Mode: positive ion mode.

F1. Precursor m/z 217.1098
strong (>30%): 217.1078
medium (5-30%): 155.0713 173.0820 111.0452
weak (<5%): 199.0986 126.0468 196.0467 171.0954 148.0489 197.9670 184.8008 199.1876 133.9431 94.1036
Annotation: Neutral losses: H2O to 199.0986, C3H9NO2 to 126.0468. Small ions: 173.0820 C8H13O4+, 155.0713 C8H11O3+, 111.0452 C6H7O2+. Formula: undetermined. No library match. Elutes at 229 s.

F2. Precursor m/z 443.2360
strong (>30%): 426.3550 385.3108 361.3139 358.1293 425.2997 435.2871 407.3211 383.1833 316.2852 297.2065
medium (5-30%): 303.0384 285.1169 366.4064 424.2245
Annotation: Best ion formula, uncertain: C28H31N2O3+. This scan alone may not settle the call. Much of the strong signal is not assigned to this ion. Elutes at 212 s.

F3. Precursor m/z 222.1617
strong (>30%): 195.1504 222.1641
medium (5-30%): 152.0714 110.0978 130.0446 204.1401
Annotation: Neutral losses: HCN to 195.1504. Best ion formula, uncertain: C12H20N3O+. This scan alone may not settle the call. Confidence 0.66. Elutes at 171 s.

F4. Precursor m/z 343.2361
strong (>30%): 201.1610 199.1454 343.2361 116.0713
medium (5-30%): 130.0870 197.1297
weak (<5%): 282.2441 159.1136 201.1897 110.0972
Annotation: Small ions: 130.0870 C6H12NO2+, 116.0713 C5H10NO2+. Tentative formulas, best first: C16H31N4O4+, score 0.13. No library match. Elutes at 179 s.

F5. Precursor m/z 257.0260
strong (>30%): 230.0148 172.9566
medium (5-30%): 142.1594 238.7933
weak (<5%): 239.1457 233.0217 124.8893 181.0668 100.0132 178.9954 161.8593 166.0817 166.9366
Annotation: Neutral losses: HCN to 230.0148. Best ion formula, uncertain: C11H11Cl2N2O+. This scan alone may not settle the call. Confidence 0.71. Elutes at 199 s.

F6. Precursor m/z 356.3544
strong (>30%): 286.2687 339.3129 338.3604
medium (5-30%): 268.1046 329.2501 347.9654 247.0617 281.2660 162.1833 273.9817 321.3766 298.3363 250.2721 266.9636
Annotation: Best ion formula, uncertain: C22H46NO2+. Much of the strong signal is not assigned to this ion. Elutes at 207 s.

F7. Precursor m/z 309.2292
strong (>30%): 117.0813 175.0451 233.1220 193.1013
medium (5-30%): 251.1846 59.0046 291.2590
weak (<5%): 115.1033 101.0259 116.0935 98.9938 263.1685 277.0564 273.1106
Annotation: Best ion formula, uncertain: C15H33O6+. This scan alone may not settle the call. Much of the strong signal is not assigned to this ion. Elutes at 178 s.

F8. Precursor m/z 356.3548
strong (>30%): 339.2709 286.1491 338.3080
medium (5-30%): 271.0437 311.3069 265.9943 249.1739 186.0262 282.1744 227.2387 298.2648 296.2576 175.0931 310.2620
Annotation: Best ion formula, uncertain: C22H46NO2+. This scan alone may not settle the call. Much of the strong signal is not assigned to this ion. Elutes at 174 s.

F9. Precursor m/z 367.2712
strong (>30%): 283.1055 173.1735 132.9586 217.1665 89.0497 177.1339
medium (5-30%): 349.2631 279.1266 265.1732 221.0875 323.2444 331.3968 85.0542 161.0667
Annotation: The ion is C18H39O7+. This scan alone may not settle the call. Much of the strong signal is not assigned to this ion. Elutes at 217 s.

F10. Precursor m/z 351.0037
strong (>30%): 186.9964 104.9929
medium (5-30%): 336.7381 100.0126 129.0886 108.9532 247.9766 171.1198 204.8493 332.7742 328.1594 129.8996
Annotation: Likely salt cluster ion: C8H12O8Na5+. Confidence 0.97. Elutes at 167 s.

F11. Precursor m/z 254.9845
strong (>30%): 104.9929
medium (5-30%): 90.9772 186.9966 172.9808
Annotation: Likely salt cluster ion: C5H7O6Na4+. Confidence 0.97. Elutes at 165 s.

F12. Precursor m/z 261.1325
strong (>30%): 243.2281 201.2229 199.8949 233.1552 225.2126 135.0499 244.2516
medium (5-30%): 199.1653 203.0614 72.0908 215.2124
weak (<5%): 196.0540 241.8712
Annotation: Best ion formula, uncertain: C10H22NaO6+. This scan alone may not settle the call. Much of the strong signal is not assigned to this ion. Elutes at 149 s.

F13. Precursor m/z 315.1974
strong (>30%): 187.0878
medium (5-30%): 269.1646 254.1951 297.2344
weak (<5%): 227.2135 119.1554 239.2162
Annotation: The ion is C20H27O3+. This scan alone may not settle the call. Much of the strong signal is not assigned to this ion. Elutes at 231 s.

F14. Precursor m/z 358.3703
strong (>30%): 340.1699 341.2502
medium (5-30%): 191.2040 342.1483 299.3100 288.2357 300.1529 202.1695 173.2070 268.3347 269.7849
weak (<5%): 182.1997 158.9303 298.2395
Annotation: Best ion formula, uncertain: C22H48NO2+. This scan alone may not settle the call. Much of the strong signal is not assigned to this ion. Elutes at 236 s.

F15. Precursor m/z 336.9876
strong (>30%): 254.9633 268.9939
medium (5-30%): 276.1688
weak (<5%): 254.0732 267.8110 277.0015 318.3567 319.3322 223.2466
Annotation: Reads as inorganic or metal-containing ion. This scan alone may not settle the call. Confidence 0.78. Elutes at 164 s.

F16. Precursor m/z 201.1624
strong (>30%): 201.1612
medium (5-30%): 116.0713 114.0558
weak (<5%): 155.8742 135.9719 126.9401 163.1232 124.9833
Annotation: Small ions: 116.0713 C5H10NO2+, 114.0558 C5H8NO2+. Formula: undetermined. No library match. Elutes at 178 s.

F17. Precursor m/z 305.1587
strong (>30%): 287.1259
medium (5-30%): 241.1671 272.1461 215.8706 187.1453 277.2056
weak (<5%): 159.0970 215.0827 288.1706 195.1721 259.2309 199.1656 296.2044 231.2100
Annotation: Best ion formula, uncertain: C12H26NaO7+. This ion alone may not settle the call. Much of the strong signal is not assigned to this ion. Elutes at 150 s.

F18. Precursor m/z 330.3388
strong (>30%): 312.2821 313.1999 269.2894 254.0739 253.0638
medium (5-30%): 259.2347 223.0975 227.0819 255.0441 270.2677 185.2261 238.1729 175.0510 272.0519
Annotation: Best ion formula, uncertain: C20H44NO2+. Much of the strong signal is not assigned to this ion. Elutes at 175 s.

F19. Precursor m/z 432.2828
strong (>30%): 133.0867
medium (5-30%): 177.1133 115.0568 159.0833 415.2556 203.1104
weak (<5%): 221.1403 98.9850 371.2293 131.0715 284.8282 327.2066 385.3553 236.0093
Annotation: Neutral losses: NH3 to 415.2556. Main product ions: 415.2556 C18H39O10+, 177.1133 C8H17O4+, 133.0867 C6H13O3+. [M+NH4]+ of C18H38O10, probably Nonaethylene glycol, OCCOCCOCCOCCOCCOCCOCCOCCOCCO. Class: Organooxygen compounds. Confidence 0.89. Elutes at 147 s.
Possible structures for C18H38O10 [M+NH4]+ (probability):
Nonaethylene glycol, OCCOCCOCCOCCOCCOCCOCCOCCOCCO 0.89
none of these 0.11

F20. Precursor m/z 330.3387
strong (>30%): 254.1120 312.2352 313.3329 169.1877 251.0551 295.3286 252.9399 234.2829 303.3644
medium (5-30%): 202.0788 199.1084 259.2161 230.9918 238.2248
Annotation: Best ion formula, uncertain: C20H44NO2+. Much of the strong signal is not assigned to this ion. Elutes at 218 s.

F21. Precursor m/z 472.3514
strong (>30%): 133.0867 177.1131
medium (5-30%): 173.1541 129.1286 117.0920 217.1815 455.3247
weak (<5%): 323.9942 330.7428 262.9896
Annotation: Fragment formulas: 217.1815 C12H25O3+, 177.1131 C8H17O4+, 173.1541 C10H21O2+, 133.0867 C6H13O3+, 129.1286 C8H17O+, 117.0920 C6H13O2+. Tentatively CCCCCCOCCOCCOCCOCCOCCOCCOCCOCCO (C22H46O9, [M+NH4]+). Class: Organooxygen compounds. Confidence 0.65. Elutes at 208 s.
Possible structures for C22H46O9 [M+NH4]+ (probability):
CCCCCCOCCOCCOCCOCCOCCOCCOCCOCCO 0.65
CCC(C)CCOCCOCCOCCOCCOCCOCCOCCOCCO 0.08
none of these 0.27

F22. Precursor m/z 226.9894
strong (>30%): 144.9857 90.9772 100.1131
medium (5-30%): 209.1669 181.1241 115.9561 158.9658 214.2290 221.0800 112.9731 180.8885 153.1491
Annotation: Likely salt cluster ion: C4H7O5Na4+. Confidence 0.97. Elutes at 169 s.

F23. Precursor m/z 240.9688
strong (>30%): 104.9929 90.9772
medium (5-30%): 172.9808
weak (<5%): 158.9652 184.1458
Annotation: Likely salt cluster ion: C4H5O6Na4+. Confidence 0.97. Elutes at 160 s.

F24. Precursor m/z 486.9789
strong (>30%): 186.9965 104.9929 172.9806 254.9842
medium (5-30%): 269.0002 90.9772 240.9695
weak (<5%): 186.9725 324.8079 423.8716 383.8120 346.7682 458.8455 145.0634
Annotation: Likely salt cluster ion: C10H12O10F3Na6+. Confidence 0.77. Elutes at 163 s.

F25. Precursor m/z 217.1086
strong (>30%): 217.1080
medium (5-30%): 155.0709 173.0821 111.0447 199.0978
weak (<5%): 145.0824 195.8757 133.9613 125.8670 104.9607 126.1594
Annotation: Neutral losses: H2O to 199.0978. Best ion formula, uncertain: C10H17O5+. This scan alone may not settle the call. Confidence 0.50. Elutes at 180 s.
Possible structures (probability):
Lactone G (AA-DEG), O=C1CCCCC(=O)OCCOCCO1 as [M+H]+ 0.30
bis(2-hydroxyethyl) hexanedioate, O=C(CCCCC(=O)OCCO)OCCO as [M+H-H2O]+ 0.03
6-[2-(2-hydroxyethoxy)ethoxy]-6-oxohexanoic acid, O=C(O)CCCCC(=O)OCCOCCO as [M+H-H2O]+ 0.03
none of these 0.64

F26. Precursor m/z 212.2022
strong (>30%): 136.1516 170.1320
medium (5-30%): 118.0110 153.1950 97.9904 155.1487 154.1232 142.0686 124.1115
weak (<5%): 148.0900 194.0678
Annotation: Best ion formula, uncertain: C13H26NO+. This scan alone may not settle the call. Much of the strong signal is not assigned to this ion. Elutes at 215 s.

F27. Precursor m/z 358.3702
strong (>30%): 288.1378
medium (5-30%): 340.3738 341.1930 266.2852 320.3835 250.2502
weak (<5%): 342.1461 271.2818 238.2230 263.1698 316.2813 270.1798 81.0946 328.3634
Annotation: Best ion formula, uncertain: C22H48NO2+. Much of the strong signal is not assigned to this ion. Elutes at 200 s.

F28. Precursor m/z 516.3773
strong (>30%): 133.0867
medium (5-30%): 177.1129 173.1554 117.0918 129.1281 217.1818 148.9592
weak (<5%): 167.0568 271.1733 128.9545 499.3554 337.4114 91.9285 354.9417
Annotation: Fragments: 177.1129 C8H17O4+, 173.1554 C10H21O2+, 133.0867 C6H13O3+. Tentatively CCCCCCOCCOCCOCCOCCOCCOCCOCCOCCOCCO (C24H50O10, [M+NH4]+). Class: Organooxygen compounds. Confidence 0.61. Elutes at 207 s.
Possible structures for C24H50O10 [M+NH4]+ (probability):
CCCCCCOCCOCCOCCOCCOCCOCCOCCOCCOCCO 0.61
CCC(C)CCOCCOCCOCCOCCOCCOCCOCCOCCOCCO (in silico) 0.03
none of these 0.36

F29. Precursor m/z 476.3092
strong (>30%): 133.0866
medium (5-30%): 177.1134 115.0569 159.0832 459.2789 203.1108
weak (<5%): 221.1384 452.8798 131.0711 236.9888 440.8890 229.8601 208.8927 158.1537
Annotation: [M+NH4]+ of C20H42O11, probably decaethylene glycol, OCCOCCOCCOCCOCCOCCOCCOCCOCCOCCO. This scan alone may not settle the call. Confidence 0.72. Elutes at 148 s.
Possible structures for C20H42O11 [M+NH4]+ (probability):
decaethylene glycol, OCCOCCOCCOCCOCCOCCOCCOCCOCCOCCO 0.72
none of these 0.28

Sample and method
Sample origin: Homo sapiens
MS platform: LTQ Orbitrap Velos
Sample: treatment: viral protein NSP2 plasmid; material: cells; strain: HEK293T; time: 48 h
Data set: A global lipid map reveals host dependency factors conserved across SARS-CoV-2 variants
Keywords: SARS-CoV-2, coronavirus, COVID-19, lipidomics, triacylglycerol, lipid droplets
